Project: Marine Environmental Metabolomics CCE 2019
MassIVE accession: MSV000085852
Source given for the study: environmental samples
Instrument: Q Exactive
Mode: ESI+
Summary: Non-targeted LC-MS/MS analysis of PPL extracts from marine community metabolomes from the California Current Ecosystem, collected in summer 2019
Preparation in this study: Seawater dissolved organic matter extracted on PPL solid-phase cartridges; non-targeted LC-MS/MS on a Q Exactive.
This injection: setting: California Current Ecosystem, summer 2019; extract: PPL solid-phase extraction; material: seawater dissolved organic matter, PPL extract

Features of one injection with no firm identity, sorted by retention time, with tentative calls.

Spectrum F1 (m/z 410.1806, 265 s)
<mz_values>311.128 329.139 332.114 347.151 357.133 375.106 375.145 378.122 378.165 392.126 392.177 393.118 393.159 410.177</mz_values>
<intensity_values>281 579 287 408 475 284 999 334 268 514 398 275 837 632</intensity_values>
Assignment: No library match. No formula scored well. Losses from the precursor: H2O + NH3 to 375.145.

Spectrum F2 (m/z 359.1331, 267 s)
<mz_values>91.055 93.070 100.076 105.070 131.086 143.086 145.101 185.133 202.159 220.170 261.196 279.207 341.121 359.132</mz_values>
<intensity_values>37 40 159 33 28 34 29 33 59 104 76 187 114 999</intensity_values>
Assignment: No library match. No formula scored well. By mass alone: 143.086 C11H11+, 131.086 C10H11+, 105.070 C8H9+, 100.076 C5H10NO+, 93.070 C7H9+, 91.055 C7H7+. Commonly read as 91.055 (benzyl or tropylium), though other structures fit.

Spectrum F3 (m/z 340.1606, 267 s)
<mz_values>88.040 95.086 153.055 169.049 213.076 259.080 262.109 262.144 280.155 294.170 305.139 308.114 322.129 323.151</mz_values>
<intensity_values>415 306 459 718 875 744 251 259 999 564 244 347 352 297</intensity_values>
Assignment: Tentative composition C13H26NO9+. This scan alone may not settle the call.

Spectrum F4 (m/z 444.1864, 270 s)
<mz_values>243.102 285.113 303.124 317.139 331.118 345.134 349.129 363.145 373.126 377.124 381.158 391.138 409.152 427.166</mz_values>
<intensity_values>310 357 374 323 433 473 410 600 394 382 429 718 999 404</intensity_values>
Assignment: C20H30NO10+; most likely C20H26O10 as [M+NH4]+. No structure assigned.
Assigned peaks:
  m/z 243.102 C15H15O3+
  m/z 285.113 C17H17O4+
  m/z 303.124 C17H19O5+
  m/z 317.139 C18H21O5+
  m/z 331.118 C18H19O6+
  m/z 345.134 C19H21O6+ (CH9NO4 lost)
  m/z 349.129 C18H21O7+ (C2H9NO3 lost)
  m/z 363.145 C19H23O7+ (CH7NO3 lost)
  m/z 377.124 C19H21O8+ (CH9NO2 lost)

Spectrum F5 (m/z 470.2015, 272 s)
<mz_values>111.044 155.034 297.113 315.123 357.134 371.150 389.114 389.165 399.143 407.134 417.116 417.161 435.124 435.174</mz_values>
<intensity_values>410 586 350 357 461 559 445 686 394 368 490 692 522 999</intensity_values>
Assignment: Ion formula C22H32NO10+; adduct and structure open.

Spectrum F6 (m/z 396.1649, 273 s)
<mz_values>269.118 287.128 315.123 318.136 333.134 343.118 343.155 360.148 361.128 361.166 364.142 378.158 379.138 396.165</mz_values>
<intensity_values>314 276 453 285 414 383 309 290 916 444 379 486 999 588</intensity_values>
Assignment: Ion formula C19H26NO8+; adduct and structure open.
Assigned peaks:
  m/z 269.118 C17H17O3+
  m/z 287.128 C17H19O4+
  m/z 315.123 C18H19O5+ (CH7NO3 lost)
  m/z 333.134 C18H21O6+ (CH5NO2 lost)
  m/z 343.118 C19H19O6+ (2 H2O + NH3 lost)
  m/z 361.128 C19H21O7+ (H2O + NH3 lost)
  m/z 396.165 C19H26NO8+ (precursor)

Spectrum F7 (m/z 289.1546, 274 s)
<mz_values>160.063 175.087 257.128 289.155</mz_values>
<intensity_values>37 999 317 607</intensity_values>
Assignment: C16H21N2O3+; most likely C16H20N2O3 as [M+H]+. No structure assigned. This scan alone may not settle the call.
Assigned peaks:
  m/z 175.087 C10H11N2O+
  m/z 257.128 C15H17N2O2+ (CH4O lost)
  m/z 289.155 C16H21N2O3+ (precursor)

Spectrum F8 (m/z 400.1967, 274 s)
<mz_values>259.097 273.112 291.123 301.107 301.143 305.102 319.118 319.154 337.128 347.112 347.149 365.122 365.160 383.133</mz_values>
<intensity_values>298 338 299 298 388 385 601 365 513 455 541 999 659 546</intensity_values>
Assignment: C19H30NO8+; most likely C19H26O8 as [M+NH4]+. No structure assigned.
Assigned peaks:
  m/z 273.112 C16H17O4+
  m/z 291.123 C16H19O5+
  m/z 301.107 C17H17O5+ (C2H13NO3 lost)
  m/z 301.143 C18H21O4+ (CH9NO4 lost)
  m/z 305.102 C16H17O6+ (C3H13NO2 lost)
  m/z 319.118 C17H19O6+ (C2H11NO2 lost)
  m/z 319.154 C18H23O5+ (CH7NO3 lost)
  m/z 337.128 C17H21O7+ (C2H9NO lost)
  m/z 347.149 C19H23O6+ (2 H2O + NH3 lost)
  m/z 365.160 C19H25O7+ (H2O + NH3 lost)

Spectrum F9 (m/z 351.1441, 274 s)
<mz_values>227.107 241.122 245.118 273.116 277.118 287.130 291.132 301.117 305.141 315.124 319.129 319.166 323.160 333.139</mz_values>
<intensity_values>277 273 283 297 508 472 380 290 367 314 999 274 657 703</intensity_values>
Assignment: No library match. No formula scored well. Losses from the precursor: 2 H2O to 315.124, CH2O2 + H2O to 287.130.

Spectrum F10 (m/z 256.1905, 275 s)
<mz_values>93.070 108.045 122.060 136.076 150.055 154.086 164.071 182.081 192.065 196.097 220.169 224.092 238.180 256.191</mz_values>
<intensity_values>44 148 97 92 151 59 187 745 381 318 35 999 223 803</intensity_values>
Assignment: Tentative composition C14H26NO3+. This scan alone may not settle the call. Much of the strong signal is not assigned to this ion.

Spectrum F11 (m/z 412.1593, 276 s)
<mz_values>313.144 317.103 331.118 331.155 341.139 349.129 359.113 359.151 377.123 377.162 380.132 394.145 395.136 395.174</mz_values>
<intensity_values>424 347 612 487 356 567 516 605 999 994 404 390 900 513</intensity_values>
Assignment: C19H26NO9+; most likely C19H22O9 as [M+NH4]+. No structure assigned.
Assigned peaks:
  m/z 317.103 C17H17O6+ (C2H9NO3 lost)
  m/z 331.118 C18H19O6+ (CH7NO3 lost)
  m/z 349.129 C18H21O7+ (CH5NO2 lost)
  m/z 359.113 C19H19O7+ (2 H2O + NH3 lost)
  m/z 377.123 C19H21O8+ (H2O + NH3 lost)
  m/z 395.136 C19H23O9+ (NH3 lost)

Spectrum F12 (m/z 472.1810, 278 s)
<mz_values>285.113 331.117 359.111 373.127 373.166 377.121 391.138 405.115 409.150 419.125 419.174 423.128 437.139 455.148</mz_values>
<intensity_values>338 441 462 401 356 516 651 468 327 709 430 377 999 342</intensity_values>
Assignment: C21H30NO11+; most likely C21H26O11 as [M+NH4]+. No structure assigned.

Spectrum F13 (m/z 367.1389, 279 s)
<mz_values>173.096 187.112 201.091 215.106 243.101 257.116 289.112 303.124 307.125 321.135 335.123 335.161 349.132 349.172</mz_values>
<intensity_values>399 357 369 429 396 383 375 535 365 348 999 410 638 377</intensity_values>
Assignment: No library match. No formula scored well. Losses from the precursor: CH2O2 to 321.135, CH2O2 + H2O to 303.124.

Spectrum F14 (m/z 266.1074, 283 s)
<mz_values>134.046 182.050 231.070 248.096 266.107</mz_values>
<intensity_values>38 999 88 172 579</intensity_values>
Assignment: [M+H]+ of C11H15N5OS, probably CSc1nc(NCC=C(C)CO)c2[nH]cnc2n1. Likely class: Imidazopyrimidines.
Assigned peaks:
  m/z 182.050 C6H8N5S+ (*Nc1nc(SC)nc2nc[nH]c12)
  m/z 231.070 C11H11N4S+ (H2O + NH3 lost)
  m/z 266.107 C11H16N5OS+ (precursor)
Chance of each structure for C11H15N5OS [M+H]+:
  CSc1nc(NCC=C(C)CO)c2[nH]cnc2n1, p=0.80
  something else, p=0.20

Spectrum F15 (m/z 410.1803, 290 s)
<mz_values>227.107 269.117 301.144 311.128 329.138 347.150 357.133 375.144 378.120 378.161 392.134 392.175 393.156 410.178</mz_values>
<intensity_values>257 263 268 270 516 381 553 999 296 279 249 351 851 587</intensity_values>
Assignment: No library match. Formula candidates: C20H28NO8+ 0.77. If C20H28NO8+: fragment formulas: 393.156 C20H25O8+, 375.144 C20H23O7+, 357.133 C20H21O6+, 347.150 C19H23O6+, 329.138 C19H21O5+, 311.128 C19H19O4+, 301.144 C18H21O4+, 269.117 C17H17O3+, 227.107 C15H15O2+. Losses from the precursor: H2O + NH3 to 375.144.

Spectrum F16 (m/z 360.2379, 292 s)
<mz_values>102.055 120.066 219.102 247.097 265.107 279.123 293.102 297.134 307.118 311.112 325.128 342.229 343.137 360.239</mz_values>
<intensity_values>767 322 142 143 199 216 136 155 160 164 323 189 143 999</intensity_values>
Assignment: C18H34NO6+; most likely C18H33NO6 as [M+H]+. No structure assigned.

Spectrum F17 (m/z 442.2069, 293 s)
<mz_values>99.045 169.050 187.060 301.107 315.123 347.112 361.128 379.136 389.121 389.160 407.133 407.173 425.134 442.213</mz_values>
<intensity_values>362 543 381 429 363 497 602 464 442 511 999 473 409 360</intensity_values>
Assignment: C21H32NO9+; most likely C21H28O9 as [M+NH4]+. No structure assigned.
Assigned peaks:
  m/z 99.045 C5H7O2+
  m/z 169.050 C8H9O4+
  m/z 187.060 C8H11O5+
  m/z 315.123 C18H19O5+
  m/z 347.112 C18H19O7+ (C3H13NO2 lost)
  m/z 361.128 C19H21O7+ (C2H11NO2 lost)
  m/z 389.160 C21H25O7+ (2 H2O + NH3 lost)
  m/z 442.213 C21H32NO9+ (precursor)

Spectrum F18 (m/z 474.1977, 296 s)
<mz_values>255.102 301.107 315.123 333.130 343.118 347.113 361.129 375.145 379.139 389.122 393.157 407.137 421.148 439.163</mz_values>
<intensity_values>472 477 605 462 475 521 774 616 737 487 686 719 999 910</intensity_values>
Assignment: C21H32NO11+; most likely C21H28O11 as [M+NH4]+. No structure assigned.

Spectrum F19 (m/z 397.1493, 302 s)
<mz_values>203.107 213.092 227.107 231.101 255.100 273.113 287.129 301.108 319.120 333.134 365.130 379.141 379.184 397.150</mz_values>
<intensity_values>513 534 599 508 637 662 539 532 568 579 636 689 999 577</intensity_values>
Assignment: C19H25O9+; most likely C19H24O9 as [M+H]+. No structure assigned.
Assigned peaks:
  m/z 203.107 C13H15O2+
  m/z 213.092 C14H13O2+
  m/z 227.107 C15H15O2+
  m/z 273.113 C16H17O4+
  m/z 287.129 C17H19O4+
  m/z 301.108 C17H17O5+ (C2H8O4 lost)
  m/z 333.134 C18H21O6+ (CH2O2 + H2O lost)
  m/z 379.141 C19H23O8+ (H2O lost)
  m/z 397.150 C19H25O9+ (precursor)

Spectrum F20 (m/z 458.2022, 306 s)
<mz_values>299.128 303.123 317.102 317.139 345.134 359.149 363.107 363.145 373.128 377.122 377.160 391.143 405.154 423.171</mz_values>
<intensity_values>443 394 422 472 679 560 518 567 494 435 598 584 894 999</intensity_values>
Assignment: C21H32NO10+; most likely C21H28O10 as [M+NH4]+. No structure assigned.

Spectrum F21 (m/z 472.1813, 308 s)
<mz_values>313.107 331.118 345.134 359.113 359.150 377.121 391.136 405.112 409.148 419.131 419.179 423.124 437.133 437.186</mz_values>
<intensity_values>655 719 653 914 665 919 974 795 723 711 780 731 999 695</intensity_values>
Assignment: Ion formula C21H30NO11+; adduct and structure open.

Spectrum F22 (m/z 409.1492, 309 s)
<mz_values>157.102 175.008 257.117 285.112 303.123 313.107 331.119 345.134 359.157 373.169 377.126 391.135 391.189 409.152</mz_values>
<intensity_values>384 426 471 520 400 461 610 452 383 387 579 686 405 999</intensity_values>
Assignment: C20H25O9+; most likely C20H24O9 as [M+H]+. No structure assigned.
Assigned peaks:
  m/z 157.102 C12H13+
  m/z 285.112 C17H17O4+
  m/z 303.123 C17H19O5+
  m/z 313.107 C18H17O5+ (C2H8O4 lost)
  m/z 331.119 C18H19O6+ (C2H6O3 lost)
  m/z 345.134 C19H21O6+ (CH2O2 + H2O lost)
  m/z 409.152 C20H25O9+ (precursor)

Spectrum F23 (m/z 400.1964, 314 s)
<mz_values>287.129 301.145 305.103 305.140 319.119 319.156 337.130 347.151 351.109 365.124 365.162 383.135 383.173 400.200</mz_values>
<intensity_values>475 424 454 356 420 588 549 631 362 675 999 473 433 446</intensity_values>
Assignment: C19H30NO8+; most likely C19H26O8 as [M+NH4]+. No structure assigned.
Assigned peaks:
  m/z 287.129 C17H19O4+
  m/z 301.145 C18H21O4+ (CH9NO4 lost)
  m/z 305.103 C16H17O6+ (C3H13NO2 lost)
  m/z 305.140 C17H21O5+ (C2H9NO3 lost)
  m/z 319.119 C17H19O6+ (C2H11NO2 lost)
  m/z 319.156 C18H23O5+ (CH7NO3 lost)
  m/z 337.130 C17H21O7+ (C2H9NO lost)
  m/z 347.151 C19H23O6+ (2 H2O + NH3 lost)
  m/z 400.200 C19H30NO8+ (precursor)

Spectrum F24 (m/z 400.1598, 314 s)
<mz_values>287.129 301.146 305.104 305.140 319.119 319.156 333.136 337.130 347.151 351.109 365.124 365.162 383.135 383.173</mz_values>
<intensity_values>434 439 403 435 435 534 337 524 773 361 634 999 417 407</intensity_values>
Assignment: C18H26NO9+; most likely C18H22O9 as [M+NH4]+. No structure assigned.
Assigned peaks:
  m/z 287.129 C17H19O4+
  m/z 305.104 C16H17O6+ (C2H9NO3 lost)
  m/z 319.119 C17H19O6+ (CH7NO3 lost)
  m/z 337.130 C17H21O7+ (CH5NO2 lost)
  m/z 351.109 C17H19O8+ (CH7NO lost)
  m/z 365.124 C18H21O8+ (H2O + NH3 lost)
  m/z 383.135 C18H23O9+ (NH3 lost)

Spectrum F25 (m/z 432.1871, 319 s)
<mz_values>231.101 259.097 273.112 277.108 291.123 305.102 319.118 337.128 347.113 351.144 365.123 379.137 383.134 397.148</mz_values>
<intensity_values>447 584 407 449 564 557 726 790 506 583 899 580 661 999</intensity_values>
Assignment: C19H30NO10+; most likely C19H26O10 as [M+NH4]+. No structure assigned.
Assigned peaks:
  m/z 231.101 C14H15O3+
  m/z 273.112 C16H17O4+
  m/z 291.123 C16H19O5+
  m/z 305.102 C16H17O6+
  m/z 319.118 C17H19O6+
  m/z 337.128 C17H21O7+ (C2H9NO3 lost)
  m/z 347.113 C18H19O7+ (CH11NO3 lost)
  m/z 351.144 C18H23O7+ (CH7NO3 lost)
  m/z 383.134 C18H23O9+ (CH7NO lost)

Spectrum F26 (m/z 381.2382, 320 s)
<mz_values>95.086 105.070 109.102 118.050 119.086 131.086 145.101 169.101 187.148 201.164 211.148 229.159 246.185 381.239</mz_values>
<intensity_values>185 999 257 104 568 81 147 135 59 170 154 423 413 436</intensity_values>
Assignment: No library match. Formula candidates: C20H33N2O5+ 0.75. If right, neutral C20H32N2O5, [M+H]+. If C20H33N2O5+: fragments: 246.185 C16H24NO+, 229.159 C16H21O+, 201.164 C15H21+, 187.148 C14H19+, 169.101 C13H13+, 131.086 C10H11+, 119.086 C9H11+, 118.050 C4H8NO3+, 109.102 C8H13+, 105.070 C8H9+, 95.086 C7H11+.

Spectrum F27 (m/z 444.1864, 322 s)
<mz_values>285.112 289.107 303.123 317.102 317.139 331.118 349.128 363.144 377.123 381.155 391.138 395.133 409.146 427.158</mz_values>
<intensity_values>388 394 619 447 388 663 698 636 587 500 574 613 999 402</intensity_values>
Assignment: C20H30NO10+; most likely C20H26O10 as [M+NH4]+. No structure assigned.
Assigned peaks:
  m/z 285.112 C17H17O4+
  m/z 303.123 C17H19O5+
  m/z 317.139 C18H21O5+
  m/z 331.118 C18H19O6+
  m/z 349.128 C18H21O7+ (C2H9NO3 lost)
  m/z 363.144 C19H23O7+ (CH7NO3 lost)
  m/z 377.123 C19H21O8+ (CH9NO2 lost)
  m/z 381.155 C19H25O8+ (CH5NO2 lost)

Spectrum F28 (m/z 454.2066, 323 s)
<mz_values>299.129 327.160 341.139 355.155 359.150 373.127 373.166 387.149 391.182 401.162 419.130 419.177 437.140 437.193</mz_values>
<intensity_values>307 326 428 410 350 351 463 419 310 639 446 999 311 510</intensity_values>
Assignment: Tentative composition C22H32NO9+. Another ion of the same compound would help confirm this.

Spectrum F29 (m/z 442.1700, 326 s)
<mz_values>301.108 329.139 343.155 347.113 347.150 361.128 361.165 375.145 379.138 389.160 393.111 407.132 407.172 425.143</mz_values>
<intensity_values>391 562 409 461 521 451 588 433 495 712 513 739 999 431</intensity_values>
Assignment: C20H28NO10+; most likely C20H24O10 as [M+NH4]+. No structure assigned.
